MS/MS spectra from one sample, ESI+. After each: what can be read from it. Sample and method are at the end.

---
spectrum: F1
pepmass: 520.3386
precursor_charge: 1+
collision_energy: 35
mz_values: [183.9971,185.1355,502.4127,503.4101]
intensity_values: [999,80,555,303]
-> Best ion formula, uncertain: C26H51NO7P+. This scan alone may not settle the call. Some main peaks are unassigned, so the spectrum may be mixed. Eluted at 4906 s.

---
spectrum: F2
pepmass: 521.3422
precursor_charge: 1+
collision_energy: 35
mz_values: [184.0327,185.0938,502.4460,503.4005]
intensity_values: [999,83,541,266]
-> Best ion formula, uncertain: C26H51NO7P+. The selected precursor is its M+1 isotope peak. Eluted at 4908 s.

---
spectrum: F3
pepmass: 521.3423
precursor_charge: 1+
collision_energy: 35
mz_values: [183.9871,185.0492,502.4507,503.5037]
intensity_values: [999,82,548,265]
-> Best ion formula, uncertain: C26H51NO7P+. The selected precursor is its M+1 isotope peak. Eluted at 4909 s.

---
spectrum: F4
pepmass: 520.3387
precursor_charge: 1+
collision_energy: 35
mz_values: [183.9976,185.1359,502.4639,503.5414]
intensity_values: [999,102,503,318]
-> Best ion formula, uncertain: C26H51NO7P+. This scan alone may not settle the call. Some main peaks are unassigned, so the spectrum may be mixed. Eluted at 4911 s.

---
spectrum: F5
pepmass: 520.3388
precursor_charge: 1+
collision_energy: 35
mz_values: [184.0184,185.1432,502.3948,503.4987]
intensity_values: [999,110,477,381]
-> Best ion formula, uncertain: C26H51NO7P+. This scan alone may not settle the call. Some main peaks are unassigned, so the spectrum may be mixed. Eluted at 4912 s.

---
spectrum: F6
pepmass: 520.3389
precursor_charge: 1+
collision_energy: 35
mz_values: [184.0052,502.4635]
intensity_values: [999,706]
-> Best ion formula, uncertain: C26H51NO7P+. This scan alone may not settle the call. Some main peaks are unassigned, so the spectrum may be mixed. Eluted at 4913 s.

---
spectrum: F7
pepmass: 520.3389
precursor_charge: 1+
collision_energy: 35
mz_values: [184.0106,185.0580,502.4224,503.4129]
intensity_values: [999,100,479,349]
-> Best ion formula, uncertain: C26H51NO7P+. This scan alone may not settle the call. Some main peaks are unassigned, so the spectrum may be mixed. Eluted at 4914 s.

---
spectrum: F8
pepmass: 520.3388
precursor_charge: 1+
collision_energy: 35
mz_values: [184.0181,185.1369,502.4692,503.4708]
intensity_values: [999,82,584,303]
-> Best ion formula, uncertain: C26H51NO7P+. This scan alone may not settle the call. Some main peaks are unassigned, so the spectrum may be mixed. Eluted at 4915 s.

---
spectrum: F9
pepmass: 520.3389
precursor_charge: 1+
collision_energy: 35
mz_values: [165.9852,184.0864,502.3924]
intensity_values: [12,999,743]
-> A weak lead: LPC 18:2, C26H51NO7P, [M]+. Eluted at 4916 s.

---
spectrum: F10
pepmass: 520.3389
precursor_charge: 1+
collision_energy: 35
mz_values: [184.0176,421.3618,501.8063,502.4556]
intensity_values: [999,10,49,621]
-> Best ion formula, uncertain: C26H51NO7P+. This scan alone may not settle the call. Eluted at 4921 s.

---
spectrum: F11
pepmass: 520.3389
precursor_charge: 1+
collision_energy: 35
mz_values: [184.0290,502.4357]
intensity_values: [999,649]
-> Best ion formula, uncertain: C26H51NO7P+. This scan alone may not settle the call. Eluted at 4922 s.
Assigned peaks: 184.0290 C8H9O3P+•

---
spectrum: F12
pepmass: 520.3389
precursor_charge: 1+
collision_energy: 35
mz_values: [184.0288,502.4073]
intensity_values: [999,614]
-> Best ion formula, uncertain: C26H51NO7P+. This scan alone may not settle the call. Eluted at 4924 s.
Assigned peaks: 184.0288 C8H9O3P+•

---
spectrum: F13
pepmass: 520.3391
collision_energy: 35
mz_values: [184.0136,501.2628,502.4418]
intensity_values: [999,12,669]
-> A weak lead: LPC 18:2, C26H51NO7P, [M]+. Eluted at 4927 s.

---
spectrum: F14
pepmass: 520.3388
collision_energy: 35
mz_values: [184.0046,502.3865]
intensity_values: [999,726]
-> Best ion formula, uncertain: C26H51NO7P+. This scan alone may not settle the call. Eluted at 4929 s.

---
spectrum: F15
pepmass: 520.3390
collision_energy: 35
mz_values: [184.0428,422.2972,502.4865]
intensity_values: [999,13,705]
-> Best ion formula, uncertain: C26H51NO7P+. This scan alone may not settle the call. Eluted at 4931 s.

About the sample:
Listed for the study as a whole: Petroselinum crispum, blank sample
Mass spectrometer: LTQ-FT (Thermo Fisher Scientific)
Sample: treatment: cultivation shelf grown, 34S labeled; cultivar: Paramount; organism: Petroselinum crispum; tissue: shoot
Title: LC-MS analysis of parsley
Repository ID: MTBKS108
